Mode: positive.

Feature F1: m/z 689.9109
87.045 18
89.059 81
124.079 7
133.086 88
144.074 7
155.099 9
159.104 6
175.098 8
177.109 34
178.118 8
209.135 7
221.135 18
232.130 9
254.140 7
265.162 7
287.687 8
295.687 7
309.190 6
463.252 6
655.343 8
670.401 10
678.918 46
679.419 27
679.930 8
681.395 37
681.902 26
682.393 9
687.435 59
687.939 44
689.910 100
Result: Small ions: 133.086 C6H13O3+, 89.059 C4H9O2+. Commonly read as 133.086 (polyethylene glycol unit), 89.059 (polyethylene glycol unit), though other structures fit. Elutes at 221 s.

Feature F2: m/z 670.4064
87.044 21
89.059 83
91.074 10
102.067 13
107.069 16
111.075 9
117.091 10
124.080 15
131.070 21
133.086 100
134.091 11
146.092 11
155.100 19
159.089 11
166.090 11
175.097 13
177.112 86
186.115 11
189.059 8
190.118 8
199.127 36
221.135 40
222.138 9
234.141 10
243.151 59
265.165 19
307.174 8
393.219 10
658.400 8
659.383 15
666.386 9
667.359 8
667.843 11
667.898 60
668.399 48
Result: Small ions: 146.092 C5H12N3O2+, 133.086 C6H13O3+, 131.070 C6H11O3+, 117.091 C6H13O2+, 107.069 C4H11O3+, 87.044 C4H7O2+. Commonly read as 133.086 (polyethylene glycol unit), though other structures fit. Elutes at 221 s.

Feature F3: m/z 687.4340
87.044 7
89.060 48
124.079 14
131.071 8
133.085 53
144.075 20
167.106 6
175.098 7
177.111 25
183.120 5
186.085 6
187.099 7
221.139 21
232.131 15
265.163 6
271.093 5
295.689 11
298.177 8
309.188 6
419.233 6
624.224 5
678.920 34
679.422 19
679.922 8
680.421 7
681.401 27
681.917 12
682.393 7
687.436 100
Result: Small ions: 133.085 C6H13O3+, 89.060 C4H9O2+, 87.044 C4H7O2+. Commonly read as 133.085 (polyethylene glycol unit), 89.060 (polyethylene glycol unit), though other structures fit. Elutes at 221 s.

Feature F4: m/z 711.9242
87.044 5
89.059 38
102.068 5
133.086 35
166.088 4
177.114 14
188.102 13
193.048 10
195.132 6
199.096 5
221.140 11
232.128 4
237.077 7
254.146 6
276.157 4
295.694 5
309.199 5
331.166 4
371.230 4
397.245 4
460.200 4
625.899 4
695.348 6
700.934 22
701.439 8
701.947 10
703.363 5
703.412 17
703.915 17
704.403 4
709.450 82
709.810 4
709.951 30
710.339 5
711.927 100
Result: Small ions: 133.086 C6H13O3+, 89.059 C4H9O2+, 87.044 C4H7O2+. Commonly read as 133.086 (polyethylene glycol unit), 89.059 (polyethylene glycol unit), though other structures fit. Elutes at 222 s.

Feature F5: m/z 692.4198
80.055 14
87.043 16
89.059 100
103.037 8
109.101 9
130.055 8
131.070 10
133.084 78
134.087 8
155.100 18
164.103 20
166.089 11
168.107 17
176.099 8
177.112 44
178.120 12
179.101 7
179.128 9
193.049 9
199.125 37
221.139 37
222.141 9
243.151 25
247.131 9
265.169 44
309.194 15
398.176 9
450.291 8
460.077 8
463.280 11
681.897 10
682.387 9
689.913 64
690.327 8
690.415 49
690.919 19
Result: Tentative composition C34H62NO13+. A better scan would help confirm this. Elutes at 222 s.

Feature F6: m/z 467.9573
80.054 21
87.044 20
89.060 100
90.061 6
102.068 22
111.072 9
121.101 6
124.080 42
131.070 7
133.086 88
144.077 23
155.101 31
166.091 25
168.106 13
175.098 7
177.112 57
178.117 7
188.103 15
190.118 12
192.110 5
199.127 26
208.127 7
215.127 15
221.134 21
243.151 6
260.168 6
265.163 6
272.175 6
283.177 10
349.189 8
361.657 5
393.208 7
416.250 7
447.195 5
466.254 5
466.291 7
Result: Small ions: 133.086 C6H13O3+, 131.070 C6H11O3+, 121.101 C9H13+, 89.060 C4H9O2+, 87.044 C4H7O2+. Commonly read as 133.086 (polyethylene glycol unit), 89.060 (polyethylene glycol unit), though other structures fit. Elutes at 223 s.

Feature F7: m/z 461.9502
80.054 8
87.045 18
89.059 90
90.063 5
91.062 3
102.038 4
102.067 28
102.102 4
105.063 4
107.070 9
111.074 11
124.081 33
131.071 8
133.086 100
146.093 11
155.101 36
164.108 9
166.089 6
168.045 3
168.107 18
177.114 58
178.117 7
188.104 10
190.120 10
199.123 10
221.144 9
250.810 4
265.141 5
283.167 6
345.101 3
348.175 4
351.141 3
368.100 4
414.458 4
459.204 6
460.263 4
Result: Small ions: 133.086 C6H13O3+, 107.070 C4H11O3+, 89.059 C4H9O2+. Commonly read as 133.086 (polyethylene glycol unit), 89.059 (polyethylene glycol unit), though other structures fit. Elutes at 223 s.

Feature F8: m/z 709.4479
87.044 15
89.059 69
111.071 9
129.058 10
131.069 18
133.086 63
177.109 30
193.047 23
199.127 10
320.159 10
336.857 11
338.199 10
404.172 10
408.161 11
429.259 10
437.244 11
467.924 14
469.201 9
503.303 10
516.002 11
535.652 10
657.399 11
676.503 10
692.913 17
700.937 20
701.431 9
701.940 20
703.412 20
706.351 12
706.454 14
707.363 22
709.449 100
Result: Tentative composition C34H65N2O13+. This ion alone may not settle the call. Elutes at 223 s.

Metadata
Sample origin: Homo sapiens
Instrument: maXis
Study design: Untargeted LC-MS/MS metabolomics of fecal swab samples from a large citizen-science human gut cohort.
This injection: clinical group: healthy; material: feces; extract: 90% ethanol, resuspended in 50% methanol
Title: AmericanGut3K dataset
